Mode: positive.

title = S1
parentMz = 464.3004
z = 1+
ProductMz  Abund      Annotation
76.039     9          C2H6NO2+
136.062    100
209.133    11         C16H17+
227.143    14         C16H19O+
317.227    17         C24H29+
335.237    54         C24H31O+
353.248    23         C24H33O2+
410.269    12         C26H36NO3+ loss of 3 H2O
428.279    14         C26H38NO4+ loss of 2 H2O
446.288    9          C26H40NO5+ loss of H2O
-> Ion C26H42NO6+, likely [M+H]+ of C26H41NO6; structure open. Likely class: Steroids and steroid derivatives. (p = 0.90). Retention time: 3.0 min.
Ranked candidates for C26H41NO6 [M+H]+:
- CC(CCC(=O)NCC(=O)O)C1CCC2C3C(O)CC4CC(O)CCC4(C)C3CC(=O)C12C (in silico) 12%
- none of these 88%

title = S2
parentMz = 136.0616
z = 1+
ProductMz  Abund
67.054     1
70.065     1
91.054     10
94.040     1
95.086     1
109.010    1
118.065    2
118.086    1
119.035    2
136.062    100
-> Composition C5H6N5+; not identified further. Retention time: 3.1 min.

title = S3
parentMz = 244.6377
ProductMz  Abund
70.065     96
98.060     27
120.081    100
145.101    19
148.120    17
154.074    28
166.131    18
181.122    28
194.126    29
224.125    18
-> Unassigned. Retention time: 3.4 min.

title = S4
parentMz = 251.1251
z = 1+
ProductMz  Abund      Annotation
59.049     9          C3H7O+
81.070     8          C6H9+
93.070     6          C7H9+
95.085     7          C7H11+
131.085    6          C10H11+
177.091    9          C11H13O2+ loss of CH7NaO2
191.106    10         C12H15O2+ loss of H5NaO2
219.102    10
233.164    8
251.125    100        C12H20NaO4+ precursor
-> Ion C12H20NaO4+, likely [M+Na]+ of C12H20O4; structure open. (p = 0.84). Retention time: 3.1 min.

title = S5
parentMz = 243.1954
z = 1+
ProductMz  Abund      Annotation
55.055     28         C4H7+
67.054     32         C5H7+
69.070     30         C5H9+
81.070     69         C6H9+
83.085     49         C6H11+
95.086     100        C7H11+
97.101     32         C7H13+
109.101    66         C8H13+
123.117    33         C9H15+
243.196    34         C14H27O3+ precursor
-> Ion C14H27O3+, likely [M+H]+ of C14H26O3; structure open. (p = 0.89). Retention time: 3.9 min.

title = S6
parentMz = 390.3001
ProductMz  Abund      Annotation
95.086     15         C7H11+
100.076    29         C5H10NO+
159.117    20         C12H15+
199.148    22         C15H19+
209.132    37         C16H17+
213.164    23         C16H21+
227.143    29
319.242    46         C24H31+ loss of H9NO3
337.253    94         C24H33O+ loss of 2 H2O + NH3
354.282    100
-> Composition C24H40NO3+; not identified further. Likely class: Steroids and steroid derivatives. (p = 1.00). Retention time: 3.2 min.

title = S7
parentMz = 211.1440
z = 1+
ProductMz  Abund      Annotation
70.065     53         C4H8N+
81.070     9          C6H9+
86.096     42         C5H12N+
98.060     18         C5H8NO+
100.076    18         C5H10NO+
114.091    7          C6H12NO+ loss of C5H7NO
133.101    10         C10H13+ loss of CH6N2O2
151.112    17         C10H15O+ loss of CH4N2O
183.150    9          C10H19N2O+ loss of CO
211.145    100        C11H19N2O2+ precursor
-> [M+H]+ of C11H18N2O2; a weak lead is Cyclo(proline-leucine), CC(C)CC1NC(=O)C2CCCN2C1=O or something close to it. (p = 0.60). Retention time: 3.1 min.
Ranked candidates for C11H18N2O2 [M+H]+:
- Cyclo(proline-leucine), CC(C)CC1NC(=O)C2CCCN2C1=O 18%
- none of these 82%

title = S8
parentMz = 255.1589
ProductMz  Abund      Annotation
81.070     61         C6H9+
83.049     44         C5H7O+
93.070     42         C7H9+
95.086     64         C7H11+
97.065     48         C6H9O+
107.085    54         C8H11+
111.044    49         C6H7O2+
167.143    100        C11H19O+ loss of C3H4O3
195.138    43         C12H19O2+ loss of C2H4O2
255.158    40         C14H23O4+ precursor
-> Composition C14H23O4+; not identified further. This scan alone may not settle the call. (p = 0.96). Retention time: 3.3 min.

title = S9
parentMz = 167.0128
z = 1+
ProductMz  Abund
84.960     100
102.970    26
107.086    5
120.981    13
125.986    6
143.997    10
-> Likely inorganic or metal-containing ion. (p = 0.80). Retention time: 4.4 min.

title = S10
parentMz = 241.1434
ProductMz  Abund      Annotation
95.086     54         C7H11+
111.044    58         C6H7O2+
121.101    57         C9H13+
139.112    60         C9H15O+
163.112    68         C11H15O+ loss of C2H6O3
181.122    62         C11H17O2+ loss of C2H4O2
191.107    65         C12H15O2+ loss of CH6O2
209.060    100
223.169    72
227.128    57         C12H19O4+ loss of CH2
-> Composition C13H21O4+; not identified further. (p = 0.99). Retention time: 3.4 min.

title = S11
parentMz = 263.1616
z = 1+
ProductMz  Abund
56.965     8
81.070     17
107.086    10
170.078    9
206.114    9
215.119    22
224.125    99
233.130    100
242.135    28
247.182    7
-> Tentative composition C14H24NaO3+. This ion alone may not settle the call. Much of the strong signal is not assigned to this ion. Retention time: 3.4 min.

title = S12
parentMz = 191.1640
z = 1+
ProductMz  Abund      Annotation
57.070     19         C4H9+
59.049     100        C3H7O+
73.065     6          C4H9O+
93.070     5          C7H9+ loss of C3H14O3
105.070    5
105.963    5
107.085    6          C8H11+ loss of C2H12O3
131.085    9
145.101    7
163.112    9
-> Tentative composition C10H23O3+. The call may need more than this one scan. (p = 0.82). Retention time: 3.1 min.

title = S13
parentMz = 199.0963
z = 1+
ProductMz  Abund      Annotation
55.018     10         C3H3O+
74.096     10
93.070     25         C7H9+
111.080    23         C7H11O+ loss of C3H4O3
121.065    8          C8H9O+ loss of C2H6O3
121.101    11         C9H13+ loss of CH2O4
125.002    15
139.075    100        C8H11O2+ loss of C2H4O2
167.070    49         C9H11O3+ loss of CH4O
181.122    9
-> Ion C10H15O4+, likely [M+H]+ of C10H14O4; structure open. (p = 0.86). Retention time: 3.0 min.

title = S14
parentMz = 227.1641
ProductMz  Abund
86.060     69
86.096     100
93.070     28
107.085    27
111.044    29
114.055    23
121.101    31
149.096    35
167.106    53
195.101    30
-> Small ions: 121.101 C9H13+, 107.085 C8H11+, 93.070 C7H9+. Retention time: 3.1 min.

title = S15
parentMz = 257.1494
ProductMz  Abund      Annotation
69.070     5          C5H9+
86.060     21         C4H8NO+
88.039     81         C3H6NO2+
93.037     3
102.055    3
144.102    100        C7H14NO2+
234.095    7
-> Tentative composition C12H21N2O4+. (p = 0.51). Retention time: 3.0 min.

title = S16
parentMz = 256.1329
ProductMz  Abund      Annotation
89.060     4
91.054     13         C7H7+
93.070     6          C7H9+
121.065    100        C8H9O+
138.091    19         C8H12NO+
187.050    7
205.061    15
233.092    48
256.133    9          C16H18NO2+ precursor
-> [M+H]+ of C16H17NO2; best candidate, uncertain: N-[2-(4-hydroxyphenyl)ethyl]-2-phenylacetamide, O=C(Cc1ccccc1)NCCc1ccc(O)cc1. (p = 0.63). Retention time: 3.0 min.
Ranked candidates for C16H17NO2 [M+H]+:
- N-[2-(4-hydroxyphenyl)ethyl]-2-phenylacetamide, O=C(Cc1ccccc1)NCCc1ccc(O)cc1 63%
- none of these 37%

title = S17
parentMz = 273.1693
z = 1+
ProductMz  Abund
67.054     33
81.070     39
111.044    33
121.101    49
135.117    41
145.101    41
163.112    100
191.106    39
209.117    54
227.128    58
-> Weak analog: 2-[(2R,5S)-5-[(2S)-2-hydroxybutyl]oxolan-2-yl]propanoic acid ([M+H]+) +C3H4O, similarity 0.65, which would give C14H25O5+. Formula candidates: C14H25O5+ (score 0.87, explains 100%). If right, neutral C14H24O5, [M+H]+. If C14H25O5+: assigned ions: 227.128 C12H19O4+, 209.117 C12H17O3+, 191.106 C12H15O2+, 163.112 C11H15O+, 145.101 C11H13+, 135.117 C10H15+, 121.101 C9H13+, 111.044 C6H7O2+, 81.070 C6H9+, 67.054 C5H7+. Precursor loses C2H6O to 227.128. Retention time: 3.4 min.

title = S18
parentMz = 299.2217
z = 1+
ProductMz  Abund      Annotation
67.054     38         C5H7+
69.070     36         C5H9+
81.070     58         C6H9+
93.070     40         C7H9+
95.086     67         C7H11+
107.086    36         C8H11+
109.101    35         C8H13+
235.169    80         C15H23O2+ loss of C2H8O2
263.200    100        C17H27O2+ loss of 2 H2O
267.195    60         C16H27O3+ loss of CH4O
-> A weak lead: FA 16:2;O2 methyl ester, C17H30O4, [M+H]+. (p = 0.53). Retention time: 4.2 min.

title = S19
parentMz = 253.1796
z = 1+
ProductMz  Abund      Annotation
81.070     53         C6H9+
93.070     43         C7H9+
95.086     62         C7H11+
98.984     100
109.101    34         C8H13+
119.085    40         C9H11+
133.101    44         C10H13+
175.148    37         C13H19+ loss of C2H6O3
221.154    53         C14H21O2+ loss of CH4O
253.180    62         C15H25O3+ precursor
-> Composition C15H25O3+; not identified further. (p = 1.00). Retention time: 3.7 min.

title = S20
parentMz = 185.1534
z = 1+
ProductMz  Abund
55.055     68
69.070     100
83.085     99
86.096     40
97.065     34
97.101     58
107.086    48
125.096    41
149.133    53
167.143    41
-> Precursor loses H2O to 167.143, 2 H2O to 149.133. Small ions: 167.143 C11H19O+, 125.096 C8H13O+, 97.101 C7H13+, 97.065 C6H9O+, 83.085 C6H11+, 69.070 C5H9+, 55.055 C4H7+. Retention time: 3.6 min.

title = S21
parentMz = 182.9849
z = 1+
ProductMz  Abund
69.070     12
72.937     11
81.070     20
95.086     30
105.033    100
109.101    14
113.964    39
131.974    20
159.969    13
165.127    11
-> Likely inorganic or metal-containing ion. This scan alone may not settle the call. (p = 0.78). Retention time: 3.7 min.

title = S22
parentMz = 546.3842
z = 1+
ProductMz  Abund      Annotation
59.049     66         C3H7O+
73.065     11         C4H9O+
87.044     23         C4H7O2+
89.060     100        C4H9O2+
101.060    13         C5H9O2+
103.075    36         C5H11O2+
117.055    9          C5H9O3+
117.091    11         C6H13O2+
133.086    45         C6H13O3+
147.102    26         C7H15O3+
-> Tentative composition C25H56NO11+. (p = 0.61). Retention time: 3.0 min.
Ranked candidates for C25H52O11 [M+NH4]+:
- CCCCOCCOCCOCCOCCOCCOCCOCCOCCOCCOCCOC 24%
- none of these 76%

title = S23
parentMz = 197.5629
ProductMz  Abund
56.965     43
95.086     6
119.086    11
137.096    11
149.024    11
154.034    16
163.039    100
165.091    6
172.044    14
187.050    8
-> Unknown. Retention time: 3.1 min.

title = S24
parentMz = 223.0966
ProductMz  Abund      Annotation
81.070     5          C6H9+
93.070     6          C7H9+
95.086     5          C7H11+
107.086    5          C8H11+
121.101    5          C9H13+
147.117    4
149.023    100        C8H5O3+ loss of C4H10O
163.148    4
177.055    24         C10H9O3+ loss of C2H6O
205.158    4
-> [M+H]+ of C12H14O4; a weak lead is Diethyl phthalate, CCOC(=O)c1ccccc1C(=O)OCC or something close to it. (p = 0.58). Retention time: 3.5 min.
Ranked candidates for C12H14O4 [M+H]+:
- Diethyl phthalate, CCOC(=O)c1ccccc1C(=O)OCC 45%
- none of these 55%

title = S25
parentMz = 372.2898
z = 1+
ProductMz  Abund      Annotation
100.076    43         C5H10NO+
107.085    19         C8H11+
159.117    25         C12H15+
199.148    26         C15H19+
209.132    40
213.164    23         C16H21+
227.143    35         C16H19O+
319.242    58         C24H31+ loss of 2 H2O + NH3
337.253    100        C24H33O+ loss of H2O + NH3
354.281    99         C24H36NO+ loss of H2O
-> [M+H-2H2O]+ of C24H41NO4; a weak lead is CC(CCC(N)=O)C1CCC2C3C(O)CC4CC(O)CCC4(C)C3CC(O)C12C or something close to it. (p = 0.52). Retention time: 3.2 min.
Ranked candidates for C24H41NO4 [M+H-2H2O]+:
- CC(CCC(N)=O)C1CCC2C3C(O)CC4CC(O)CCC4(C)C3CC(O)C12C 38%
- none of these 62%

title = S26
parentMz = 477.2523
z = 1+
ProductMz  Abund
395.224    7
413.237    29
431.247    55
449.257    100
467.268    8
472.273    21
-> Formula candidates: C25H38N2O5P+ (score 0.26, explains 72%). Precursor loses CO to 449.257, CH2O2 to 431.247, CH2O2 + H2O to 413.237. Retention time: 4.2 min.

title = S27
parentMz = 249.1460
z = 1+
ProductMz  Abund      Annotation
57.070     8          C4H9+
59.049     39         C3H7O+
81.070     3          C6H9+
93.070     3          C7H9+
95.085     3          C7H11+
111.044    2          C6H7O2+
119.085    3          C9H11+
121.101    2          C9H13+
133.101    3          C10H13+
249.146    100        C13H22NaO3+ precursor
-> Ion C13H22NaO3+, likely [M+Na]+ of C13H22O3; structure open. This ion alone may not settle the call. (p = 0.82). Retention time: 3.3 min.

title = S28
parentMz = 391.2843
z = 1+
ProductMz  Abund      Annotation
95.086     10         C7H11+
105.070    11         C8H9+
107.086    10         C8H11+
145.101    11         C11H13+
147.117    10         C11H15+
149.023    48         C8H5O3+
159.117    12         C12H15+
213.164    21         C16H21+
337.253    10         C24H33O+ loss of 3 H2O
355.263    100        C24H35O2+ loss of 2 H2O
-> Likely 12-Ketolithocholic acid, CC(CCC(=O)O)C1CCC2C3CCC4CC(O)CCC4(C)C3CC(=O)C12C or a close isomer (C24H38O4, [M+H]+). (p = 0.74). Retention time: 3.4 min.
Ranked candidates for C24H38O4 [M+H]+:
- 12-Ketolithocholic acid, CC(CCC(=O)O)C1CCC2C3CCC4CC(O)CCC4(C)C3CC(=O)C12C 28%
- 3beta-Hydroxy-11-oxo-5beta-cholan-24-oic Acid, CC(CCC(=O)O)C1CCC2C3CCC4CC(O)CCC4(C)C3C(=O)CC12C 12%
- 3alpha,7beta-Dihydroxy-5beta-chol-22-en-24-oic Acid, CC(C=CC(=O)O)C1CCC2C3C(O)CC4CC(O)CCC4(C)C3CCC12C 6%
- 7beta-Hydroxy-12-oxo-5beta-cholan-24-oic Acid, CC(CCC(=O)O)C1CCC2C3C(O)CC4CCCCC4(C)C3CC(=O)C12C 5%
- none of these 49%

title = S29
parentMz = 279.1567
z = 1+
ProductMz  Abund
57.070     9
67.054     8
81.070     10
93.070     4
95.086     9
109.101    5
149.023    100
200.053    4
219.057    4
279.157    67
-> Tentative composition C14H24NaO4+. Retention time: 3.9 min.

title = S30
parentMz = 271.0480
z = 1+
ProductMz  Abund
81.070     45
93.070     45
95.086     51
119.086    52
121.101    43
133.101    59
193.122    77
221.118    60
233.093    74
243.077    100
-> Composition C12H12KN2O3+; not identified further. This ion alone may not settle the call. Much of the strong signal is not assigned to this ion. Retention time: 3.1 min.

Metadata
Species: Bacillus stratosphericus
Acquired on: Q Exactive Plus
Preparation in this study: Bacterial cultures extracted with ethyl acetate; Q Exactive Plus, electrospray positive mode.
Run details: method: Q Exactive Plus, positive ESI; material: bacterial culture extract from marine coral isolate; extract: ethyl acetate
Title: 18 Bacterial Strains 03092020
